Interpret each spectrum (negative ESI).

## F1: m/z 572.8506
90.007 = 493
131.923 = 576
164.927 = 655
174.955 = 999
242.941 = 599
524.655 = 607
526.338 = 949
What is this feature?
Reads as inorganic or metal-containing ion. (p = 0.65). It comes off at 0.7 min. Collision energy 35.

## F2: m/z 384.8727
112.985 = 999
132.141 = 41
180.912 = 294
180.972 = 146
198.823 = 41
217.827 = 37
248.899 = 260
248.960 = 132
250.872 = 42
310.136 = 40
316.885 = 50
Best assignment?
Reads as inorganic or metal-containing ion. (p = 0.80) The spectrum may be mixed. It comes off at 0.7 min. Collision energy 35.

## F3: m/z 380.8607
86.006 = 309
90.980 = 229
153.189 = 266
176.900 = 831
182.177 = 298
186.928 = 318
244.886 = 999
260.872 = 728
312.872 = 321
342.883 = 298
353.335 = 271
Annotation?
Reads as inorganic or metal-containing ion. (p = 0.80) The spectrum may be mixed. It comes off at 0.7 min. Collision energy 35.

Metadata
Organism: Homo sapiens
Mass spectrometer: Obitrap ID-X Tribrid
Study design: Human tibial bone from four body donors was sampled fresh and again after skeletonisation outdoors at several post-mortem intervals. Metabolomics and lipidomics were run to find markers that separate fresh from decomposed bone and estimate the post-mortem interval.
Sample: decomposition stage: Fresh; clinical group: deceased body donor; method: HILIC, negative ESI, metabolomics; time: 2-10 days (fresh, pre-placement); material: tibial bone
Dataset: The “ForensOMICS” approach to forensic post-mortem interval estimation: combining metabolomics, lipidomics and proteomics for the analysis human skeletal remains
